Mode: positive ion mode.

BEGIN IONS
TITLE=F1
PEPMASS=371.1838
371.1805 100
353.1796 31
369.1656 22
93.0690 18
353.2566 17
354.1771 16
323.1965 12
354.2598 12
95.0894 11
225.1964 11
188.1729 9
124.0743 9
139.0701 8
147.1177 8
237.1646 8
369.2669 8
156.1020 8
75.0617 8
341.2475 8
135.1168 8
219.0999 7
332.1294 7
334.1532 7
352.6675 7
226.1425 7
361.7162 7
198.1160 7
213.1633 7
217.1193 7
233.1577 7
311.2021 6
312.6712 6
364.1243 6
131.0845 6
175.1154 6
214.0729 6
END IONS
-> Ion formula probably C20H28NaO5+. Eluted at 4.2 min.

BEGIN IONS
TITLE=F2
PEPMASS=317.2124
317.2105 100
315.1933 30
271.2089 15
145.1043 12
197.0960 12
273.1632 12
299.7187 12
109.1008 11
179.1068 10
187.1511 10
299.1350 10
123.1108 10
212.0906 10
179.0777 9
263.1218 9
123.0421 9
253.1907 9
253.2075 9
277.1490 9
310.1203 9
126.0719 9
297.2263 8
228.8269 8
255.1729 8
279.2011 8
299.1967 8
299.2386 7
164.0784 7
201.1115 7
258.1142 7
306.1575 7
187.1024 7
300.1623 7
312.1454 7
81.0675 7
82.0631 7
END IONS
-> The ion is C20H29O3+. Eluted at 4.1 min.

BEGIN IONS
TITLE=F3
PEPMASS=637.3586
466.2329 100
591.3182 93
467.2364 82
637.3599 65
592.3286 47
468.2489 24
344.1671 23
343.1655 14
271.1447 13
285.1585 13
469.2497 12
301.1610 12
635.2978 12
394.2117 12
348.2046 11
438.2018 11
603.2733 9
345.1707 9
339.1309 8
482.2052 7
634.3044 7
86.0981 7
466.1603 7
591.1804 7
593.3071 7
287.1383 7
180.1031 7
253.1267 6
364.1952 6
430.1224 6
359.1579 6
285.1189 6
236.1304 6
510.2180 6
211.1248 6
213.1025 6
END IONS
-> Ion formula probably C35H49N4O7+. Eluted at 4.2 min.
Annotated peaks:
180.1031 C10H14NO2+
211.1248 C14H15N2+
213.1025 C13H13N2O+
236.1304 C13H18NO3+
271.1447 C16H19N2O2+
285.1189 C11H17N4O5+
287.1383 C16H19N2O3+
301.1610 C22H21O+
339.1309 C14H19N4O6+
343.1655 C19H23N2O4+
344.1671 C23H22NO2+
394.2117 C23H28N3O3+
438.2018 C24H28N3O5+ (loss of C11H21NO2)
466.1603 C24H24N3O7+ (loss of C11H25N)
466.2329 C26H32N3O5+ (loss of C9H17NO2)
468.2489 C26H34N3O5+ (loss of C9H15NO2)
469.2497 C25H33N4O5+ (loss of C10H16O2)
591.3182 C33H43N4O6+ (loss of C2H6O)
637.3599 C35H49N4O7+ (precursor)

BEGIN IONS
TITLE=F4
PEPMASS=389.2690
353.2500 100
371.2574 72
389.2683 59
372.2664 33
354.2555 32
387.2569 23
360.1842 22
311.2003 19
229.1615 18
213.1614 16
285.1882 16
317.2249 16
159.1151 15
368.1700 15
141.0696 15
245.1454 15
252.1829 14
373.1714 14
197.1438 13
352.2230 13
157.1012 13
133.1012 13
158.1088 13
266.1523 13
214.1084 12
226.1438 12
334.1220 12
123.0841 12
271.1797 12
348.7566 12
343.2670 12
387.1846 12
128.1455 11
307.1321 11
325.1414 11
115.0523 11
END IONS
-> The ion is C24H37O4+. Eluted at 4.2 min.

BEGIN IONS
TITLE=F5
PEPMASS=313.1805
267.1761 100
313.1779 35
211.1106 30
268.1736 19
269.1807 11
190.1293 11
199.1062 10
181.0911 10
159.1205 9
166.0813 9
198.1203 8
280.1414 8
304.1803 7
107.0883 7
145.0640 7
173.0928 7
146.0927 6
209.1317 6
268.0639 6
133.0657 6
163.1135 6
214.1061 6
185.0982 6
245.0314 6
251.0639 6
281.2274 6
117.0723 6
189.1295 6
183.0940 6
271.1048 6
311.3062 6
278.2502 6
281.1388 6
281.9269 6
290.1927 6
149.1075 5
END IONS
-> Ion C20H25O3+, likely [M+H]+ of C20H24O3; structure open. Eluted at 4.2 min.
Annotated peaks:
133.0657 C9H9O+ (loss of C11H16O2)
145.0640 C10H9O+ (loss of C10H16O2)
163.1135 C11H15O+ (loss of C9H10O2)
189.1295 C13H17O+ (loss of C7H8O2)
209.1317 C16H17+ (loss of C4H8O3)
211.1106 C15H15O+ (loss of C5H10O2)
267.1761 C19H23O+ (loss of CH2O2)
313.1779 C20H25O3+ (precursor)

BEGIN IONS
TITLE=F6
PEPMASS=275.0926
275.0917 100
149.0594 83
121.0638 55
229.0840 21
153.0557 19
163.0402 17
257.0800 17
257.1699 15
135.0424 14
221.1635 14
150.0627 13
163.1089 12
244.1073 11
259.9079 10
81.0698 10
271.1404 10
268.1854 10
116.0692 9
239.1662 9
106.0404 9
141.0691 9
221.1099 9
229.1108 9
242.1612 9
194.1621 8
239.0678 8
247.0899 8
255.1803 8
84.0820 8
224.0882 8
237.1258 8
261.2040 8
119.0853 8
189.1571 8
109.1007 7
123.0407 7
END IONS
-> Ion formula probably C15H15O5+. Eluted at 4.0 min.
Annotated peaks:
81.0698 C6H9+ (loss of C9H6O5)
119.0853 C9H11+ (loss of C6H4O5)
121.0638 C8H9O+ (loss of C7H6O4)
141.0691 C11H9+ (loss of C4H6O5)
149.0594 C9H9O2+ (loss of C6H6O3)
153.0557 C8H9O3+ (loss of C7H6O2)
163.0402 C9H7O3+ (loss of C6H8O2)
257.0800 C15H13O4+ (loss of H2O)
275.0917 C15H15O5+ (precursor)

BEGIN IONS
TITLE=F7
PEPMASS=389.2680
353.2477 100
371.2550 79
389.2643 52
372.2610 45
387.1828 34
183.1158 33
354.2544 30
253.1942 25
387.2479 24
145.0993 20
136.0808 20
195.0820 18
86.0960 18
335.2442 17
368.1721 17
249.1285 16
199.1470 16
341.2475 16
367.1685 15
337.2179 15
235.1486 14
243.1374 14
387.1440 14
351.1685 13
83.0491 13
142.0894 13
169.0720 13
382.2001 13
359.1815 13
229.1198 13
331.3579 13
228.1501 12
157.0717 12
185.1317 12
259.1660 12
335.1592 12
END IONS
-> Precursor loses 2 H2O to 353.2477. Low-mass fragments fit 86.0960 C5H12N+. Possible markers: 86.0960 (leucine or isoleucine immonium). Eluted at 4.2 min.

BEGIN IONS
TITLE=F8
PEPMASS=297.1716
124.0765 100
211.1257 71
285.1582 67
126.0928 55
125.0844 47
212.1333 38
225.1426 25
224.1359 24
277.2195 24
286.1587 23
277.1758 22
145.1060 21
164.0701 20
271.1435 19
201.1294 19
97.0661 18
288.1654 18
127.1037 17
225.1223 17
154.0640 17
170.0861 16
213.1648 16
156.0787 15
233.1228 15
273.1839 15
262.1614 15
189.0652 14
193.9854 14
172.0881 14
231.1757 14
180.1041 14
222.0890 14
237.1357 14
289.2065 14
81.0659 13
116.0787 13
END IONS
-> Low-mass fragments fit 126.0928 C7H12NO+, 97.0661 C6H9O+. Eluted at 4.1 min.

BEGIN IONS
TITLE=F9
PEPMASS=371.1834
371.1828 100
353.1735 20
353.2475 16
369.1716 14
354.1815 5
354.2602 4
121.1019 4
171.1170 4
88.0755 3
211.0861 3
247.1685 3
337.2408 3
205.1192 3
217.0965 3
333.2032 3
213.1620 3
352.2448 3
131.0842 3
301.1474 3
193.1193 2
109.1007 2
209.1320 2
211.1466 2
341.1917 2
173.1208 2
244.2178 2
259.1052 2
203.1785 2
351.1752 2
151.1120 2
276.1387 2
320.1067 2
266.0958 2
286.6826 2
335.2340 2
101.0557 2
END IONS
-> Ion formula probably C20H28NaO5+. Eluted at 4.2 min.

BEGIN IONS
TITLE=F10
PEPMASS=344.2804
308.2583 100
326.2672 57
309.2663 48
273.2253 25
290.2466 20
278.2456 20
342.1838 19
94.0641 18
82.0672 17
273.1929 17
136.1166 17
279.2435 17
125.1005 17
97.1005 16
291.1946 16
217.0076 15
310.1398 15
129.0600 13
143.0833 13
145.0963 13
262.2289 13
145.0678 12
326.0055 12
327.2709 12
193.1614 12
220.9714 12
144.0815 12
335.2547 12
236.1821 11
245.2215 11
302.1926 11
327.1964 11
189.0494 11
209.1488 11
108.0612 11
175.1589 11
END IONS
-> The ion is C19H38NO4+. Much of the strong signal is not assigned to this ion. Eluted at 4.1 min.

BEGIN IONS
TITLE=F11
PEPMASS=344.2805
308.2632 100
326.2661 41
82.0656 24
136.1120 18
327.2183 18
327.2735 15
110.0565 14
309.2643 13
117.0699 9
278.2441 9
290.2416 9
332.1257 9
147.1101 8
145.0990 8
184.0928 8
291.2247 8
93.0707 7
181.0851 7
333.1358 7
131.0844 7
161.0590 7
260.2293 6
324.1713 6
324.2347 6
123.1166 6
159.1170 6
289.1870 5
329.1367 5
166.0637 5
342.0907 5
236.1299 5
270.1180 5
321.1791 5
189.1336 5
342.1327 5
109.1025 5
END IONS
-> Ion formula probably C19H38NO4+. Eluted at 4.0 min.

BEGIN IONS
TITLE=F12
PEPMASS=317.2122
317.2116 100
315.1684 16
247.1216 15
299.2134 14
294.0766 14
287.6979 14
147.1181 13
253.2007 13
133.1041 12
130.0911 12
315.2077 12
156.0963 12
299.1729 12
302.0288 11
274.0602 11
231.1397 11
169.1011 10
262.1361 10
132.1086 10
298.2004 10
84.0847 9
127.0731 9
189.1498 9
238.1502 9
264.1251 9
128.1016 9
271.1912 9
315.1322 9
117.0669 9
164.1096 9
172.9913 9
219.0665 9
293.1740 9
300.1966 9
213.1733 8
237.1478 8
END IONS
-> The ion is C20H29O3+. A better scan would help confirm this. Much of the strong signal is not assigned to this ion. Eluted at 4.1 min.

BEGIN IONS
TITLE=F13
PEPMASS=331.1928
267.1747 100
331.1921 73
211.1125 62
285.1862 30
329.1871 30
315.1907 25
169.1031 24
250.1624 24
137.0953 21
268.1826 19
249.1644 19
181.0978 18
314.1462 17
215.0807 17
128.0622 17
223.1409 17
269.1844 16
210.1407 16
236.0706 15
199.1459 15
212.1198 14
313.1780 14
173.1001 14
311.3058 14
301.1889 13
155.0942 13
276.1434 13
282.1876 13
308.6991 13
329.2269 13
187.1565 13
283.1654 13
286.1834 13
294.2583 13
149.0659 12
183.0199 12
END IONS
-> Ion formula probably C20H27O4+. Eluted at 4.2 min.

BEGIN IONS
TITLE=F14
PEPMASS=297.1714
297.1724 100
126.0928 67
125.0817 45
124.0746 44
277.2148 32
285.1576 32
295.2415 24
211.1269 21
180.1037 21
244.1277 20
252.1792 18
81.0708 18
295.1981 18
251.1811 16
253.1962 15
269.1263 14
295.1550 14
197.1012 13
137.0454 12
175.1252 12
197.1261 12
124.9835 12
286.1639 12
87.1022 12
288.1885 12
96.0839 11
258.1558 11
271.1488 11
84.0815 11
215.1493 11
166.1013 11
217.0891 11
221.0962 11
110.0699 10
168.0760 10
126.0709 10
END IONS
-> Low-mass fragments fit 126.0928 C7H12NO+, 84.0815 C5H10N+, 81.0708 C6H9+. Possible markers: 84.0815 (lysine or pipecolate immonium). Eluted at 4.0 min.

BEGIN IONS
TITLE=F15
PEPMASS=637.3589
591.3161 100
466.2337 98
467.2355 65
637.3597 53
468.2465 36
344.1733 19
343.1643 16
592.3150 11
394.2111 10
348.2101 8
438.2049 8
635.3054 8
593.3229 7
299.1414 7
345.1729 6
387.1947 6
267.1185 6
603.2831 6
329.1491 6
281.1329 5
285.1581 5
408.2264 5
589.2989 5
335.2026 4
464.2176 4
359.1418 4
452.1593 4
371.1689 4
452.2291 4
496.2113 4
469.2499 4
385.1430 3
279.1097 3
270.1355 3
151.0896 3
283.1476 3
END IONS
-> Ion formula probably C35H49N4O7+. Eluted at 4.2 min.
Annotated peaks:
335.2026 C23H27O2+
348.2101 C22H26N3O+
359.1418 C22H19N2O3+
438.2049 C24H28N3O5+ (loss of C11H21NO2)
464.2176 C26H30N3O5+ (loss of C9H19NO2)
466.2337 C26H32N3O5+ (loss of C9H17NO2)
468.2465 C26H34N3O5+ (loss of C9H15NO2)
589.2989 C33H41N4O6+ (loss of C2H8O)
591.3161 C33H43N4O6+ (loss of C2H6O)
637.3597 C35H49N4O7+ (precursor)

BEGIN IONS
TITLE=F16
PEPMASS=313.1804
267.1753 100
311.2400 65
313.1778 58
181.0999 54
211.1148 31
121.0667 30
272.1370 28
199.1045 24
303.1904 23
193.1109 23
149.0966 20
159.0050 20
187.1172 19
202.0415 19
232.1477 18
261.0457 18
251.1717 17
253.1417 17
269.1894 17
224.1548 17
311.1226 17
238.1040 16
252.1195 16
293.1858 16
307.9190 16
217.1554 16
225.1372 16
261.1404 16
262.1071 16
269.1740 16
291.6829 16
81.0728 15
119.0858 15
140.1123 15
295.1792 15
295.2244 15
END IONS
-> The ion is C20H25O3+. Much of the strong signal is not assigned to this ion. Eluted at 4.0 min.

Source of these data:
Organism or sample type: Mus musculus
MS platform: maXis
Antibiotics: none
Method: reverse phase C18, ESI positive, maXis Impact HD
Strain: FVB
Material: feces
Treatment: normal chow diet
Extract: ethanol-water (9:1)
Health: FVB, CD8ko
Time: 2-4 months
Genotype: Cd8a knockout
Project: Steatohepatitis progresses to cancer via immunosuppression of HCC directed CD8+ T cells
